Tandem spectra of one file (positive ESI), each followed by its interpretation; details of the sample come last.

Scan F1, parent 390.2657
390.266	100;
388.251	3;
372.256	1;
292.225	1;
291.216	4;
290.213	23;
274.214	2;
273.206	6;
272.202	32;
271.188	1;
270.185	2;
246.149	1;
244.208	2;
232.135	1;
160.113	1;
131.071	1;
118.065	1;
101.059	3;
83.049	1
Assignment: Likely formula C23H35NO4 ([M+H]+, ion C23H36NO4+). Confidence 0.80. Retention time: 4.5 min.
Fragment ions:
83.049 C5H7O+
101.059 C5H9O2+
244.208 C17H26N+
270.185 C18H24NO+
272.202 C18H26NO+
274.214 C18H28NO+
290.213 C18H28NO2+
390.266 C23H36NO4+ precursor

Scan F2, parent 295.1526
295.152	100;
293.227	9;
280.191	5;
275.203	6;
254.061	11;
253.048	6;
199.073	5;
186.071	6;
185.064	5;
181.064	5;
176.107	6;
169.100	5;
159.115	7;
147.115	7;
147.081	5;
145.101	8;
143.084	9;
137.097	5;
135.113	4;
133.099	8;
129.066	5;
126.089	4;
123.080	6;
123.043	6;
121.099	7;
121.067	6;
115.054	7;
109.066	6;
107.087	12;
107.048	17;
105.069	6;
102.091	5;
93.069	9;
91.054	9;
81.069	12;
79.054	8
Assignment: Precursor loses C6H10O5 to 133.099. Retention time: 4.4 min.

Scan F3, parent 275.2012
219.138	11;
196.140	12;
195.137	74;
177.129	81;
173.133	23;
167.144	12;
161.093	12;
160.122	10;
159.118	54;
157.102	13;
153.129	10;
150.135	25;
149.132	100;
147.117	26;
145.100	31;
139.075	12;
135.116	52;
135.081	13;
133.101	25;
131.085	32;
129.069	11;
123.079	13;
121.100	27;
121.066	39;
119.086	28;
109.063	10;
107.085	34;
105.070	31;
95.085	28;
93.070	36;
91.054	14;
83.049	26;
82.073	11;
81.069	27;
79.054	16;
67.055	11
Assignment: Tentative composition C18H27O2+. Confidence 0.86. Retention time: 4.4 min.
Chance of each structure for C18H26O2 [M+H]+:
Nandrolone, CC12CCC3C4CCC(=O)C=C4CCC3C1CCC2O 0.10
not listed 0.90
Fragment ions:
67.055 C5H7+
79.054 C6H7+
81.069 C6H9+
83.049 C5H7O+
91.054 C7H7+
93.070 C7H9+
95.085 C7H11+
105.070 C8H9+
107.085 C8H11+
109.063 C7H9O+
119.086 C9H11+
121.066 C8H9O+
121.100 C9H13+
123.079 C8H11O+
129.069 C10H9+
131.085 C10H11+
133.101 C10H13+
135.081 C9H11O+
135.116 C10H15+
139.075 C8H11O2+
145.100 C11H13+
147.117 C11H15+
149.132 C11H17+
153.129 C10H17O+
157.102 C12H13+
159.118 C12H15+
167.144 C11H19O+
173.133 C13H17+
195.137 C12H19O2+ loss of C6H8
219.138 C14H19O2+ loss of C4H8

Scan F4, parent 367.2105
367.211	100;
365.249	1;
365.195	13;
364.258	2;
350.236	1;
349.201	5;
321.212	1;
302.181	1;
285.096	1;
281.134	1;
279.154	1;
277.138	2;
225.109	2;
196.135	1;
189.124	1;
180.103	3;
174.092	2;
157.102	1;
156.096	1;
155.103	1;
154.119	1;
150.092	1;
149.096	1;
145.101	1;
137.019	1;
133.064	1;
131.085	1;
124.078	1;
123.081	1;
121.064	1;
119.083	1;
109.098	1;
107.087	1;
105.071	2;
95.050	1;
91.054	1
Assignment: Tentative composition C18H32NaO6+. A better scan would help confirm this. Retention time: 4.3 min.

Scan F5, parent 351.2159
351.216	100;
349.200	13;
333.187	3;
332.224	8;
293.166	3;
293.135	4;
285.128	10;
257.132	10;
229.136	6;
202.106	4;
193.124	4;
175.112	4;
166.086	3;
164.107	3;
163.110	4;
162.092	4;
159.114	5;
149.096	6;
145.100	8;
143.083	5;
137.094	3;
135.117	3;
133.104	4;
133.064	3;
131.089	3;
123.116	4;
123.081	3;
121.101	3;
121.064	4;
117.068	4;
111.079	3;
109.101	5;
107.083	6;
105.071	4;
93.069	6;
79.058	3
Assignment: Tentative composition C20H31O5+. Retention time: 4.5 min.

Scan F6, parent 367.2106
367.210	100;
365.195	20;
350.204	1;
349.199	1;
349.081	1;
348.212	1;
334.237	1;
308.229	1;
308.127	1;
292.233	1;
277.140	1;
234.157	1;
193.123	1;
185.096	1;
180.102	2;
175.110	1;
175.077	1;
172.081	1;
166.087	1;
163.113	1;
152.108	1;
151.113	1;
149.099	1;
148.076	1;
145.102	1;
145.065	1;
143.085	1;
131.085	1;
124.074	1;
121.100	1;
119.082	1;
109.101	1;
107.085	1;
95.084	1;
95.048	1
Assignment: Tentative composition C18H32NaO6+. A better scan would help confirm this. Retention time: 4.3 min.

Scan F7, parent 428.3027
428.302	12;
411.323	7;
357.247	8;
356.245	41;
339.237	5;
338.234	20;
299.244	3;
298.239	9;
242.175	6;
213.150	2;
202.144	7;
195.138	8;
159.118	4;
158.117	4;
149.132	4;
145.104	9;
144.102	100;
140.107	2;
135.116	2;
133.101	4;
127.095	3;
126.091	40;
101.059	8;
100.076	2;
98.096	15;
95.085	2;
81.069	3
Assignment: Tentative composition C23H42NO6+. A better scan would help confirm this. Confidence 0.76. Retention time: 4.3 min.
Chance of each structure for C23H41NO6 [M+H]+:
CCCCCCC(CCCCCC(C(=O)O)C(=O)O)COC(=O)C1CCN(C)CC1 0.10
not listed 0.90
Fragment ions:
98.096 C6H12N+
101.059 C5H9O2+
126.091 C7H12NO+
144.102 C7H14NO2+
149.132 C11H17+
158.117 C8H16NO2+
195.138 C12H19O2+
202.144 C10H20NO3+
242.175 C13H24NO3+
298.239 C17H32NO3+
338.234 C19H32NO4+ loss of C4H10O2
356.245 C19H34NO5+ loss of C4H8O
428.302 C23H42NO6+ precursor

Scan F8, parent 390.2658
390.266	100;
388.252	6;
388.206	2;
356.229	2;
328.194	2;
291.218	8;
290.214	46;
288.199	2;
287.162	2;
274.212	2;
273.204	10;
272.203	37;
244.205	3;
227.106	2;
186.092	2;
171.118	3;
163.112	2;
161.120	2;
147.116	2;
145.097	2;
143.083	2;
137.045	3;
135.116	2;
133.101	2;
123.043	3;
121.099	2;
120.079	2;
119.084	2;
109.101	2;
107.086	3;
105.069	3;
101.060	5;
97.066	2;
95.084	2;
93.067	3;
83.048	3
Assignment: Likely formula C23H35NO4 ([M+H]+, ion C23H36NO4+). Confidence 0.76. Retention time: 4.4 min.
Fragment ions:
83.048 C5H7O+
95.084 C7H11+
101.060 C5H9O2+
105.069 C8H9+
107.086 C8H11+
109.101 C8H13+
119.084 C9H11+
123.043 C7H7O2+
147.116 C11H15+
163.112 C11H15O+
171.118 C13H15+
244.205 C17H26N+
272.203 C18H26NO+
290.214 C18H28NO2+
390.266 C23H36NO4+ precursor

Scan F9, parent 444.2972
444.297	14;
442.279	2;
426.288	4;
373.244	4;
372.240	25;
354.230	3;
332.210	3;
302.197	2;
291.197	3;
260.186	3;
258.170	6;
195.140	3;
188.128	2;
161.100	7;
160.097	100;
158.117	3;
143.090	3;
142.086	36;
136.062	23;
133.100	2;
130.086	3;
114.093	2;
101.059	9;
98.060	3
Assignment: Ion formula C23H42NO7+; adduct and structure open. A better scan would help confirm this. Confidence 0.92. Retention time: 4.2 min.
Fragment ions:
101.059 C5H9O2+
136.062 C4H10NO4+
142.086 C7H12NO2+
160.097 C7H14NO3+
258.170 C13H24NO4+
372.240 C19H34NO6+ loss of C4H8O
444.297 C23H42NO7+ precursor

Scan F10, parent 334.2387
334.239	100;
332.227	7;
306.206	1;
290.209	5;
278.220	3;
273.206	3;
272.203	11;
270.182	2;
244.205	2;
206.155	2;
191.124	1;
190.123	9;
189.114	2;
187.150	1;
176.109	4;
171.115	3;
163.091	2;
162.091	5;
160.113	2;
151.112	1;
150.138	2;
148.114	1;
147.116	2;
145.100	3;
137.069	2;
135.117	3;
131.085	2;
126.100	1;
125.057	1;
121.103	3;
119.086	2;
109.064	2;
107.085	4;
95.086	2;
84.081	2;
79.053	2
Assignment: Tentative composition C20H32NO3+. Confidence 0.59. Retention time: 4.4 min.
Fragment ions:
79.053 C6H7+
84.081 C5H10N+
95.086 C7H11+
107.085 C8H11+
109.064 C7H9O+
119.086 C9H11+
125.057 C7H9O2+
131.085 C10H11+
135.117 C10H15+
145.100 C11H13+
147.116 C11H15+
151.112 C10H15O+
160.113 C11H14N+
162.091 C10H12NO+
171.115 C13H15+
190.123 C12H16NO+
206.155 C13H20NO+
244.205 C17H26N+ loss of C3H6O3
270.182 C18H24NO+ loss of C2H8O2
272.203 C18H26NO+ loss of C2H6O2
290.209 C18H28NO2+ loss of C2H4O
306.206 C18H28NO3+ loss of C2H4
334.239 C20H32NO3+ precursor

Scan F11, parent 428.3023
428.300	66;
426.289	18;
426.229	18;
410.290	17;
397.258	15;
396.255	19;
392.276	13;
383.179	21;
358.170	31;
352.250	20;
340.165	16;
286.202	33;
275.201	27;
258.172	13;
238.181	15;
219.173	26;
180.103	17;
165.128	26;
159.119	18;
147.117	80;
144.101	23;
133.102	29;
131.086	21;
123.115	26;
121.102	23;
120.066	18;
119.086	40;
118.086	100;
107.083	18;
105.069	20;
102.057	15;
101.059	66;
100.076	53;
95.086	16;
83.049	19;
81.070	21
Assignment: Tentative composition C23H42NO6+. Confidence 0.57. Retention time: 4.2 min.
Fragment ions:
81.070 C6H9+
83.049 C5H7O+
95.086 C7H11+
100.076 C5H10NO+
101.059 C5H9O2+
105.069 C8H9+
107.083 C8H11+
118.086 C5H12NO2+
120.066 C4H10NO3+
121.102 C9H13+
123.115 C9H15+
131.086 C10H11+
133.102 C10H13+
144.101 C7H14NO2+
147.117 C11H15+
165.128 C11H17O+
180.103 C10H14NO2+
219.173 C15H23O+
238.181 C14H24NO2+
258.172 C13H24NO4+
286.202 C15H28NO4+
352.250 C20H34NO4+ loss of C3H8O2
392.276 C23H38NO4+ loss of 2 H2O
397.258 C22H37O6+ loss of CH5N
410.290 C23H40NO5+ loss of H2O
428.300 C23H42NO6+ precursor

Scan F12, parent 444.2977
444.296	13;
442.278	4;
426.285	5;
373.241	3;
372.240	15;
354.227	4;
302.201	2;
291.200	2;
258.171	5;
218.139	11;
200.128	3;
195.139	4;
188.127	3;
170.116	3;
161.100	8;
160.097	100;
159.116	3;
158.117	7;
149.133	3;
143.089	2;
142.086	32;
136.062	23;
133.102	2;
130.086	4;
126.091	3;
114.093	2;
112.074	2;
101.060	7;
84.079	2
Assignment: Tentative composition C23H42NO7+. A better scan would help confirm this. Confidence 0.89. Retention time: 4.2 min.
Fragment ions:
101.060 C5H9O2+
136.062 C4H10NO4+
142.086 C7H12NO2+
158.117 C8H16NO2+
160.097 C7H14NO3+
218.139 C10H20NO4+
258.171 C13H24NO4+
372.240 C19H34NO6+ loss of C4H8O
426.285 C23H40NO6+ loss of H2O
444.296 C23H42NO7+ precursor

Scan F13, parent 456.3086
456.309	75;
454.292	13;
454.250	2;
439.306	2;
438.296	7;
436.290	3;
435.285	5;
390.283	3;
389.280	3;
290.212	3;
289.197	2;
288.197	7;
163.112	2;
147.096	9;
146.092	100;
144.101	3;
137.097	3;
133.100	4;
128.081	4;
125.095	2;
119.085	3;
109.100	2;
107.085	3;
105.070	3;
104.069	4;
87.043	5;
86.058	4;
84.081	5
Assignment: Ranked ion formulas (unconfirmed): C28H42NO4+ (score 0.88, explains 82%). If C28H42NO4+: fragment formulas: 438.296 C28H40NO3+, 288.197 C18H26NO2+, 87.043 C4H7O2+, 84.081 C5H10N+. Retention time: 4.1 min.

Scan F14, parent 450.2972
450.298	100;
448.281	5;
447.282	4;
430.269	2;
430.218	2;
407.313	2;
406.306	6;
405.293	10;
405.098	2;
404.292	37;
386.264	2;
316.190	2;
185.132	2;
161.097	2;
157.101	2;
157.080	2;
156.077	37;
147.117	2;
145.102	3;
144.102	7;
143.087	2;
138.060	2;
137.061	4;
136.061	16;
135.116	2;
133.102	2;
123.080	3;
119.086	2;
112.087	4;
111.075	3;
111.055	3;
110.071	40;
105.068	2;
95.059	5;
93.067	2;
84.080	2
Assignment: Likely formula C24H39N3O5 ([M+H]+, ion C24H40N3O5+). Likely class: Carboxylic acids and derivatives. Confidence 0.77. Retention time: 4.2 min.
Fragment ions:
84.080 C5H10N+
93.067 C2H9N2O2+
95.059 C5H7N2+
105.068 C8H9+
110.071 C5H8N3+
111.055 C5H7N2O+
112.087 C5H10N3+
119.086 C9H11+
123.080 C8H11O+
133.102 C10H13+
135.116 C10H15+
136.061 C4H10NO4+
144.102 C7H14NO2+
145.102 C11H13+
147.117 C11H15+
156.077 C6H10N3O2+
185.132 C14H17+
316.190 C19H26NO3+
404.292 C23H38N3O3+ loss of CH2O2
406.306 C23H40N3O3+ loss of CO2
450.298 C24H40N3O5+ precursor

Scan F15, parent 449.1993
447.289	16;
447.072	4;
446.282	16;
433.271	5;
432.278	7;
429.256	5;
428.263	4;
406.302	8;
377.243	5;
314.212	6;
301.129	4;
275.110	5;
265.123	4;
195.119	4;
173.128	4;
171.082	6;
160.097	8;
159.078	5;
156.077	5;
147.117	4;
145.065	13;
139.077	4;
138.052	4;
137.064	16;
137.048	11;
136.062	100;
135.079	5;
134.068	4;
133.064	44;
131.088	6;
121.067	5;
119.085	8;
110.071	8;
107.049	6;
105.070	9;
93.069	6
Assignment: Tentative composition C27H29O6+. A better scan would help confirm this. Some main peaks are unassigned, so the spectrum may be mixed. Retention time: 4.4 min.

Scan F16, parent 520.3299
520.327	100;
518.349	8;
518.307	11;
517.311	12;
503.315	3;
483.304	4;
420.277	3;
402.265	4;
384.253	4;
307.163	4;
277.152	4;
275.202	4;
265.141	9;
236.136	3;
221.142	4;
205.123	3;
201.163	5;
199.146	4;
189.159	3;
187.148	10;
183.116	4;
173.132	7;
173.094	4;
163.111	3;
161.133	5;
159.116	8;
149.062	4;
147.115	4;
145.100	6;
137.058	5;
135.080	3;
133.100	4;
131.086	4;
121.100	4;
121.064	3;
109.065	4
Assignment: Small ions: 131.086 C10H11+. Ranked ion formulas (unconfirmed): C26H50NO7S+ (score 0.33, explains 94%). Retention time: 4.5 min.

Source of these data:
Source: Ceratotherium simum simum
Instrument: maXis
Study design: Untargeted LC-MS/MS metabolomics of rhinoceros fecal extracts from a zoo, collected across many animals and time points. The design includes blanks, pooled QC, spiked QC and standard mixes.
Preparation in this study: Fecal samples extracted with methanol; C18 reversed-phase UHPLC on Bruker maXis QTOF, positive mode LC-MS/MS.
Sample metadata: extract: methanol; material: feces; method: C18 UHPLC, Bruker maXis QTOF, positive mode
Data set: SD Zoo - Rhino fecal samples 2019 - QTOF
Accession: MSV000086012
